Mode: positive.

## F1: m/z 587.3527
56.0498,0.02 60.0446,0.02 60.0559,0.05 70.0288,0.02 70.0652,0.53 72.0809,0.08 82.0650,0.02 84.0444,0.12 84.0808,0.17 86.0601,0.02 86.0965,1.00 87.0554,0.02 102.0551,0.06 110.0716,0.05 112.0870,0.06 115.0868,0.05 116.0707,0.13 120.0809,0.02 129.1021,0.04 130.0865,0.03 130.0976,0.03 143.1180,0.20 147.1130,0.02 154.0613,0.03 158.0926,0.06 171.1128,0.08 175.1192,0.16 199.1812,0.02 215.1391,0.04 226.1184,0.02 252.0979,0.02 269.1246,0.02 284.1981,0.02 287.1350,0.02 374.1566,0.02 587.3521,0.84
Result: By mass alone: 158.0926 C6H12N3O2+, 143.1180 C7H15N2O+, 116.0707 C5H10NO2+, 112.0870 C5H10N3+, 102.0551 C4H8NO2+, 86.0965 C5H12N+, 84.0808 C5H10N+, 84.0444 C4H6NO+, 72.0809 C4H10N+, 70.0652 C4H8N+. Commonly read as 86.0965 (leucine or isoleucine immonium), 84.0808 (lysine or pipecolate immonium), 70.0652 (proline immonium), though other structures fit. Formula: undetermined. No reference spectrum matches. Observed at 207 s.

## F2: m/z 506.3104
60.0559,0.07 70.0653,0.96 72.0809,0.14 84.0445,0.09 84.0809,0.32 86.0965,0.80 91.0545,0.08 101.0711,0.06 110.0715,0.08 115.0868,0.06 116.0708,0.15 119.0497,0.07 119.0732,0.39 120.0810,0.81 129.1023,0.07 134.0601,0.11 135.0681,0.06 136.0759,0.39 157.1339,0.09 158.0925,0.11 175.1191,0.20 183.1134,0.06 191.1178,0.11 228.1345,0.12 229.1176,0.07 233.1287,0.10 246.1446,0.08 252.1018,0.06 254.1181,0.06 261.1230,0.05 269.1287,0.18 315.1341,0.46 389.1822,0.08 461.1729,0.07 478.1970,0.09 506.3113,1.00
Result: By mass alone: 158.0925 C6H12N3O2+, 157.1339 C8H17N2O+, 136.0759 C8H10NO+, 129.1023 C6H13N2O+, 120.0810 C8H10N+, 116.0708 C5H10NO2+, 115.0868 C5H11N2O+, 110.0715 C5H8N3+, 101.0711 C4H9N2O+, 91.0545 C7H7+, 86.0965 C5H12N+, 84.0809 C5H10N+, 84.0445 C4H6NO+, 72.0809 C4H10N+, 70.0653 C4H8N+. Commonly read as 136.0759 (tyrosine immonium), 120.0810 (phenylalanine immonium), 86.0965 (leucine or isoleucine immonium), though other structures fit. Formula: undetermined. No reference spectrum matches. Observed at 209 s.

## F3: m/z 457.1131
56.0497,0.07 [C3H6N+] 57.0338,0.09 [C3H5O+] 69.0336,0.15 [C4H5O+] 70.0653,1.00 [C4H8N+] 71.0492,0.08 [C4H7O+] 71.0686,0.06 72.0809,0.29 [C4H10N+] 81.0336,0.18 [C5H5O+] 82.0649,0.06 [C5H8N+] 84.0445,0.10 [C4H6NO+] 84.0809,0.80 [C5H10N+] 86.0965,0.57 [C5H12N+] 98.9842,0.11 [H4O4P+] 99.0441,0.10 [C5H7O2+] 110.0715,0.18 [C5H8N3+] 114.0664,0.09 [C4H8N3O+] 116.0706,0.15 [C5H10NO2+] 120.0809,0.06 [C8H10N+] 127.0867,0.11 [C6H11N2O+] 129.1024,0.15 [C6H13N2O+] 130.0865,0.12 [C6H12NO2+] 136.0760,0.10 [C8H10NO+] 155.0816,0.06 [C7H11N2O2+] 171.1140,0.06 172.0872,0.23 [C10H10N3+] 187.1076,0.21 [C8H15N2O3+] 198.0666,0.06 [C11H8N3O+] 215.1388,0.13 216.0771,0.15 [C11H10N3O2+] 243.0879,0.40 [C12H11N4O2+] 244.1302,0.12 [C10H18N3O4+] 359.1348,0.25 [C17H19N4O5+ (loss of H3PO4)] 396.0966,0.06 [C16H19N3O7P+ (loss of CH3NO2)] 439.1011,0.72 [C17H20N4O8P+ (loss of H2O)] 439.1849,0.06 457.1112,0.29 [C17H22N4O9P+ precursor]
Result: Tentatively flavin mononucleotide, Cc1cc2nc3c(O)nc(=O)nc-3n(CC(O)C(O)C(O)COP(=O)(O)O)c2cc1C (C17H21N4O9P, [M+H]+). Class: Pteridines and derivatives. Observed at 210 s.
Chance of each structure for C17H21N4O9P [M+H]+: flavin mononucleotide, Cc1cc2nc3c(O)nc(=O)nc-3n(CC(O)C(O)C(O)COP(=O)(O)O)c2cc1C: 0.60 | Cc1cc2nc3c(=O)[nH]c(=O)nc-3n(CC(O)C(OP(=O)(O)O)C(O)CO)c2cc1C: 0.14 | Cc1cc2nc3c(=O)[nH]c(=O)nc-3n(CC(O)C(O)C(CO)OP(=O)(O)O)c2cc1C: 0.09 | Cc1ccc2c(nc3c(=O)[nH]c(=O)nc-3n2CC(O)C(O)C(O)COP(=O)(O)O)c1C: 0.06 | Cc1cc2nc3c(=O)n(P(=O)(O)O)c(=O)nc-3n(CC(O)C(O)C(O)CO)c2cc1C: 0.05 | none of these: 0.06

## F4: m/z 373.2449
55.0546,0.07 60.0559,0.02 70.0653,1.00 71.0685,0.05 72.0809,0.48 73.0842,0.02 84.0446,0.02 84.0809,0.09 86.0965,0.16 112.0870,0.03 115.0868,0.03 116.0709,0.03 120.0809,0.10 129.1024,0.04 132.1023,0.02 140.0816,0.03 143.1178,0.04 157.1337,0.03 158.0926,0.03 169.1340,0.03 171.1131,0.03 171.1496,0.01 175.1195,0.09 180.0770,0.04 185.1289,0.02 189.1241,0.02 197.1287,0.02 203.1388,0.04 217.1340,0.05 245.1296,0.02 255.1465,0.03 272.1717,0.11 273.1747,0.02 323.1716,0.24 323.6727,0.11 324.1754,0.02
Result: By mass alone: 120.0809 C8H10N+, 86.0965 C5H12N+, 84.0809 C5H10N+, 72.0809 C4H10N+, 70.0653 C4H8N+, 55.0546 C4H7+. Commonly read as 86.0965 (leucine or isoleucine immonium), 70.0653 (proline immonium), though other structures fit. Formula: undetermined. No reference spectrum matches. Observed at 213 s.

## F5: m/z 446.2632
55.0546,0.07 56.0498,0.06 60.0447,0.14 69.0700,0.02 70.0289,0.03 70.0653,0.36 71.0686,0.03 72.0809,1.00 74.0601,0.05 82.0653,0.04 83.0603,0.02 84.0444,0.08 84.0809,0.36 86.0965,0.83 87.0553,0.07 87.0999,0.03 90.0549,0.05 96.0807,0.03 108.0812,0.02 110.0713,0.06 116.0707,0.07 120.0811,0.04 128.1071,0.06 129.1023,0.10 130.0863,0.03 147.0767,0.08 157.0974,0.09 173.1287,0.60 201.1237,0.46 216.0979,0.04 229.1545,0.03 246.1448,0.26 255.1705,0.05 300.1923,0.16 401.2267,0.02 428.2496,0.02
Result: By mass alone: 173.1287 C8H17N2O2+, 157.0974 C7H13N2O2+, 147.0767 C5H11N2O3+, 129.1023 C6H13N2O+, 128.1071 C7H14NO+, 116.0707 C5H10NO2+, 110.0713 C5H8N3+, 90.0549 C3H8NO2+, 87.0553 C3H7N2O+, 86.0965 C5H12N+, 84.0809 C5H10N+, 84.0444 C4H6NO+, 72.0809 C4H10N+, 70.0653 C4H8N+, 60.0447 C2H6NO+, 56.0498 C3H6N+, 55.0546 C4H7+. Commonly read as 86.0965 (leucine or isoleucine immonium), 84.0809 (lysine or pipecolate immonium), 70.0653 (proline immonium), though other structures fit. Tentative formulas, best first: C19H36N5O7+, score 0.13. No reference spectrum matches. Observed at 214 s.

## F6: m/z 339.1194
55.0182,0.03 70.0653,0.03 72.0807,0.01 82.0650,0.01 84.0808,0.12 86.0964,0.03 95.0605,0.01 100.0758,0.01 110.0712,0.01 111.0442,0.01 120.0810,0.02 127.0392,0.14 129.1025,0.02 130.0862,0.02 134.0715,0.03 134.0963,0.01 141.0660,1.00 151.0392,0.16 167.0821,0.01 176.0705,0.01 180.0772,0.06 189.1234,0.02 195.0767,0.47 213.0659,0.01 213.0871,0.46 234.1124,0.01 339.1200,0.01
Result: Tentative formulas, best first: C15H19N2O7+, score 0.76. If right, neutral C15H18N2O7, [M+H]+. If C15H19N2O7+: peaks explained: 213.0871 C9H13N2O4+, 195.0767 C9H11N2O3+, 151.0392 C8H7O3+, 141.0660 C6H9N2O2+, 127.0392 C6H7O3+, 84.0808 C5H10N+. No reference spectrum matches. Observed at 221 s.

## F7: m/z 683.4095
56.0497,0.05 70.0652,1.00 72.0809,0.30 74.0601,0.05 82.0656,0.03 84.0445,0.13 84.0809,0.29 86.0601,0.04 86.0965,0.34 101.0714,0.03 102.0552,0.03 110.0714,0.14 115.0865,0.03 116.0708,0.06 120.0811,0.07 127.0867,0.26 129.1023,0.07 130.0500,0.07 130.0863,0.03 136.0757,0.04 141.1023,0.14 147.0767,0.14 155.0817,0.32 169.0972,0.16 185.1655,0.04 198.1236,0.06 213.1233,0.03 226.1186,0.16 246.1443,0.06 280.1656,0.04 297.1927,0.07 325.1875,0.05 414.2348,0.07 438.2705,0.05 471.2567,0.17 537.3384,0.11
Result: By mass alone: 169.0972 C8H13N2O2+, 155.0817 C7H11N2O2+, 147.0767 C5H11N2O3+, 141.1023 C7H13N2O+, 130.0500 C5H8NO3+, 129.1023 C6H13N2O+, 127.0867 C6H11N2O+, 120.0811 C8H10N+, 116.0708 C5H10NO2+, 110.0714 C5H8N3+, 86.0965 C5H12N+, 84.0809 C5H10N+, 84.0445 C4H6NO+, 72.0809 C4H10N+, 70.0652 C4H8N+. Commonly read as 86.0965 (leucine or isoleucine immonium), 84.0809 (lysine or pipecolate immonium), 70.0652 (proline immonium), though other structures fit. Formula: undetermined. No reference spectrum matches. Observed at 223 s.

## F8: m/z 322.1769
55.0546,0.11 [C4H7+] 56.0496,0.02 70.0652,0.12 [C4H8N+] 72.0809,1.00 [C4H10N+] 81.0335,0.02 82.0650,0.02 84.0809,0.22 [C5H10N+] 85.0650,0.02 86.0965,0.06 [C5H12N+] 91.0545,0.03 98.0601,0.08 [C5H8NO+] 114.0662,0.03 120.0810,0.53 [C8H10N+] 128.0706,0.02 129.1024,0.04 [C6H13N2O+ (loss of C10H11NO3)] 130.0865,0.04 [C6H12NO2+ (loss of C10H12N2O2)] 132.0810,0.03 134.0965,0.04 [C9H12N+ (loss of C7H12N2O4)] 136.0620,0.02 148.1126,0.04 [C10H14N+ (loss of C6H10N2O4)] 150.1283,0.03 151.1228,0.04 157.0972,0.12 [C7H13N2O2+ (loss of C9H11NO2)] 162.0550,0.03 166.0865,0.31 [C9H12NO2+ (loss of C7H12N2O2)] 177.1025,0.10 [C10H13N2O+ (loss of C6H11NO3)] 179.1174,0.02 205.0971,0.02 211.1447,0.03 217.1340,0.11 [C13H17N2O+ (loss of C3H7NO3)] 223.1078,0.22 [C11H15N2O3+ (loss of C5H9NO)] 235.1801,0.02 277.1560,0.03 280.1650,0.02 294.1825,0.02 322.1767,0.12 [C16H24N3O4+ precursor]
Result: Tentatively Val-Gly-Phe, CC(C)C(N)C(=O)NCC(=O)NC(Cc1ccccc1)C(=O)O or a related isomer (C16H23N3O4, [M+H]+). Class: Polypeptides. Observed at 223 s.
Chance of each structure for C16H23N3O4 [M+H]+: Val-Gly-Phe, CC(C)C(N)C(=O)NCC(=O)NC(Cc1ccccc1)C(=O)O: 0.62 | none of these: 0.38

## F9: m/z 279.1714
70.0652,0.02 84.0809,0.02 86.0965,0.09 [C5H12N+ (loss of C10H11NO3)] 93.0701,0.02 103.0543,0.04 [C8H7+ (loss of C7H16N2O3)] 120.0810,1.00 [C8H10N+ (loss of C7H13NO3)] 132.1022,0.03 149.0236,0.03 173.0517,0.05 201.0466,0.21 219.0571,0.39 233.1651,0.03 279.1707,0.09 [C15H23N2O3+ precursor]
Result: Best ion formula, uncertain: C15H23N2O3+. Observed at 224 s.

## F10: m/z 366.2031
55.0545,0.10 [C4H7+] 56.0498,0.11 [C3H6N+] 58.0655,0.06 [C3H8N+] 67.0545,0.03 69.0699,0.03 70.0652,0.16 [C4H8N+] 72.0809,0.80 [C4H10N+] 74.0601,0.35 [C3H8NO+] 79.0545,0.02 81.0699,0.02 84.0446,0.09 [C4H6NO+] 84.0809,0.31 [C5H10N+] 86.0965,0.16 [C5H12N+] 91.0546,0.03 101.0711,0.21 [C4H9N2O+] 108.0811,0.03 110.0607,0.02 110.0966,0.04 112.0760,0.03 112.1125,0.03 116.0709,0.04 [C5H10NO2+] 120.0809,0.32 [C8H10N+] 128.1072,0.25 [C7H14NO+] 129.1023,0.08 [C6H13N2O+] 130.0865,0.05 [C6H12NO2+] 136.0760,0.18 [C8H10NO+] 138.0910,0.04 155.1181,0.03 166.0865,0.16 [C9H12NO2+] 173.1287,1.00 [C8H17N2O2+ (loss of C10H11NO3)] 183.1145,0.02 201.1235,0.51 [C9H17N2O3+ (loss of C9H11NO2)] 207.1131,0.03 235.1090,0.03 267.1353,0.07 [C13H19N2O4+ (loss of C5H9NO)] 366.1982,0.11
Result: Tentatively Thr-Val-Phe, CC(C)C(NC(=O)C(N)C(C)O)C(=O)NC(Cc1ccccc1)C(=O)O or a related isomer (C18H27N3O5, [M+H]+). Class: Polypeptides. Observed at 225 s.
Chance of each structure for C18H27N3O5 [M+H]+: Val-Thr-Phe, CC(C)C(N)C(=O)NC(C(=O)NC(Cc1ccccc1)C(=O)O)C(C)O: 0.26 | Thr-Val-Phe, CC(C)C(NC(=O)C(N)C(C)O)C(=O)NC(Cc1ccccc1)C(=O)O: 0.08 | none of these: 0.66

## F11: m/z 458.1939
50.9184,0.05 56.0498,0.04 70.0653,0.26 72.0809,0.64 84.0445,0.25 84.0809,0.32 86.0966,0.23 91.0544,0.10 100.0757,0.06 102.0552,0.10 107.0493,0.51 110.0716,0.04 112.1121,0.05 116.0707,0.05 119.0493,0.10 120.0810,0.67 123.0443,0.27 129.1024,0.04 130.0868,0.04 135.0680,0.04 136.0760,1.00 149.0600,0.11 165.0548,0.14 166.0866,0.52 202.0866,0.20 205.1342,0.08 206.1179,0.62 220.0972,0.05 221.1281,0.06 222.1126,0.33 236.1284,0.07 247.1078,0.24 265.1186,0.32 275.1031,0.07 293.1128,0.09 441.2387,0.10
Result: By mass alone: 136.0760 C8H10NO+, 123.0443 C7H7O2+, 120.0810 C8H10N+, 116.0707 C5H10NO2+, 112.1121 C7H14N+, 107.0493 C7H7O+, 102.0552 C4H8NO2+, 100.0757 C5H10NO+, 91.0544 C7H7+, 86.0966 C5H12N+, 84.0809 C5H10N+, 84.0445 C4H6NO+, 72.0809 C4H10N+, 70.0653 C4H8N+. Commonly read as 136.0760 (tyrosine immonium), 120.0810 (phenylalanine immonium), 86.0966 (leucine or isoleucine immonium), though other structures fit. Tentative formulas, best first: C23H28N3O7+, score 0.29. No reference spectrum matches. Observed at 227 s.

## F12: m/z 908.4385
55.0545,0.03 56.0498,0.04 [C3H6N+] 60.0447,0.13 [C2H6NO+] 70.0652,1.00 [C4H8N+] 72.0809,0.22 [C4H10N+] 83.0605,0.05 [C4H7N2+] 84.0445,0.26 [C4H6NO+] 84.0809,0.14 [C5H10N+] 86.0966,0.07 [C5H12N+] 91.0542,0.03 101.0710,0.09 [C4H9N2O+] 102.0550,0.07 [C4H8NO2+] 110.0715,0.05 [C5H8N3+] 116.0706,0.03 118.0865,0.03 119.0492,0.03 120.0808,0.03 126.0552,0.03 129.1024,0.03 136.0759,0.34 [C8H10NO+] 153.0659,0.03 171.0768,0.03 181.0611,0.20 [C8H9N2O3+] 181.0972,0.04 183.1130,0.09 [C9H15N2O2+] 199.0713,0.03 228.1342,0.18 [C10H18N3O3+] 229.1184,0.11 [C10H17N2O4+] 233.1287,0.26 [C13H17N2O2+] 246.1442,0.07 [C10H20N3O4+] 250.0829,0.04 261.1235,0.08 [C14H17N2O3+] 292.1302,0.03 385.1700,0.03 389.1818,0.12 506.2613,0.53
Result: Best ion formula, uncertain: C40H62N9O15+. Observed at 228 s.

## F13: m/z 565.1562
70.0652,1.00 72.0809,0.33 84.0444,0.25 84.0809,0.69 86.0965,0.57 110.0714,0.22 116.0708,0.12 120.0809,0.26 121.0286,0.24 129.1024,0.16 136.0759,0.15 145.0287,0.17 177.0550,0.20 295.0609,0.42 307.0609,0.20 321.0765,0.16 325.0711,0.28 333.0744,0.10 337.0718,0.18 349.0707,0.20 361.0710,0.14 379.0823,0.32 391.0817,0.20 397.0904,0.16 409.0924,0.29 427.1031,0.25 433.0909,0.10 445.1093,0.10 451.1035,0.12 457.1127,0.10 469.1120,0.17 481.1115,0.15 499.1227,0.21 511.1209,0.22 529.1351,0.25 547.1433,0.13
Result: Precursor loses H2O to 547.1433, 2 H2O to 529.1351. By mass alone: 136.0759 C8H10NO+, 129.1024 C6H13N2O+, 120.0809 C8H10N+, 116.0708 C5H10NO2+, 110.0714 C5H8N3+, 86.0965 C5H12N+, 84.0809 C5H10N+, 84.0444 C4H6NO+, 72.0809 C4H10N+, 70.0652 C4H8N+. Commonly read as 136.0759 (tyrosine immonium), 120.0809 (phenylalanine immonium), 110.0714 (histidine immonium), though other structures fit. Formula: undetermined. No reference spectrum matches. Observed at 230 s.

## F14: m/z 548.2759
56.0499,0.08 [C3H6N+] 60.0447,0.04 [C2H6NO+] 70.0652,1.00 [C4H8N+] 72.0809,0.09 [C4H10N+] 74.0600,0.07 [C3H8NO+] 84.0446,0.06 [C4H6NO+] 84.0809,0.19 [C5H10N+] 86.0965,0.41 [C5H12N+] 101.0709,0.06 [C4H9N2O+] 102.0552,0.02 104.0529,0.07 [C4H10NS+] 107.0490,0.02 110.0714,0.10 [C5H8N3+] 112.0757,0.02 113.0710,0.03 116.0708,0.06 [C5H10NO2+] 120.0810,0.08 [C8H10N+] 127.0867,0.02 129.1025,0.04 136.0759,0.02 139.0869,0.02 157.0974,0.22 [C7H13N2O2+] 159.0917,0.02 167.0821,0.02 183.1484,0.02 185.0923,0.07 [C8H13N2O3+] 199.1812,0.02 201.1237,0.02 205.1006,0.06 229.1198,0.02 229.1548,0.56 [C11H21N2O3+] 233.0957,0.03 298.1765,0.03 316.1867,0.17 [C14H26N3O5+] 530.2629,0.02 548.2739,0.04 [C23H42N5O8S+ precursor]
Result: Best ion formula, uncertain: C23H42N5O8S+. Observed at 231 s.

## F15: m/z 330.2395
55.0545,0.06 [C4H7+] 70.0651,0.08 [C4H8N+] 72.0808,1.00 [C4H10N+] 84.0808,0.06 [C5H10N+] 86.0965,0.23 [C5H12N+] 110.0714,0.01 114.0550,0.02 114.0666,0.01 123.0444,0.01 132.0448,0.02 132.1022,0.02 171.1494,0.30 [C9H19N2O+ (loss of C7H13NO3)] 185.1649,0.11 [C10H21N2O+ (loss of C6H11NO3)] 199.1443,0.23 [C10H19N2O2+ (loss of C6H13NO2)] 213.1599,0.09 [C11H21N2O2+ (loss of C5H11NO2)] 216.1140,0.03 231.1702,0.05 [C11H23N2O3+ (loss of C5H9NO)] 313.1550,0.01
Result: Likely formula C16H31N3O4 ([M+H]+, ion C16H32N3O4+). Observed at 232 s.
Chance of each structure for C16H31N3O4 [M+H]+: Val-Val-Leu, CC(C)CC(NC(=O)C(NC(=O)C(N)C(C)C)C(C)C)C(=O)O: 0.29 | Val-Val-Ile, CCC(C)C(NC(=O)C(NC(=O)C(N)C(C)C)C(C)C)C(=O)O: 0.18 | none of these: 0.53

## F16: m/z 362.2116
55.0546,0.06 [C4H7+] 56.0498,0.44 [C3H6N+] 57.0702,0.10 [C4H9+] 61.0109,0.37 [C2H5S+] 69.0700,0.04 [C5H9+] 70.0652,0.41 [C4H8N+] 71.0856,0.07 [C5H11+] 72.0808,0.75 [C4H10N+] 74.0601,0.05 [C3H8NO+] 84.0445,0.04 [C4H6NO+] 84.0808,0.30 [C5H10N+] 86.0965,0.66 [C5H12N+] 95.0602,0.05 [C5H7N2+] 98.0963,0.04 [C6H12N+] 104.0529,0.93 [C4H10NS+] 110.0714,0.08 [C5H8N3+] 110.0967,0.10 [C7H12N+] 120.0810,0.09 [C8H10N+] 124.1125,0.04 [C8H14N+] 130.0867,0.04 [C6H12NO2+] 132.1021,0.07 [C6H14NO2+] 155.1178,0.10 [C8H15N2O+] 158.1000,0.54 [C8H16NS+] 169.1334,0.07 [C9H17N2O+ (loss of C7H15NO3S)] 172.1159,0.20 [C9H18NS+ (loss of C7H14N2O4)] 197.1280,0.05 [C10H17N2O2+ (loss of C6H15NO2S)] 203.1215,1.00 [C9H19N2OS+ (loss of C7H13NO3)] 215.1402,0.05 [C10H19N2O3+ (loss of C6H13NOS)] 216.1386,0.06 [C14H18NO+ (loss of C2H14N2O3S)] 217.1371,0.48 [C10H21N2OS+ (loss of C6H11NO3)] 231.1163,0.54 [C10H19N2O2S+ (loss of C6H13NO2)] 231.1703,0.18 [C11H23N2O3+ (loss of C5H9NOS)] 245.1317,0.33 [C11H21N2O2S+ (loss of C5H11NO2)] 263.1396,0.07 316.1666,0.05 362.2106,0.25 [C16H32N3O4S+ precursor]
Result: Best ion formula, uncertain: C16H32N3O4S+. Observed at 238 s.

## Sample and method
Sample origin: Mus musculus
Acquired on: Q Exactive
Study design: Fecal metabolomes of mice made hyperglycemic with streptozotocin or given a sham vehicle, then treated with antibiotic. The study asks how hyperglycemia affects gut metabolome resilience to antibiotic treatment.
Material: feces
Method: Q Exactive
Strain: C57BL/6J
Dataset: Hyperglycemic Gut Antibiotic Resilience
MassIVE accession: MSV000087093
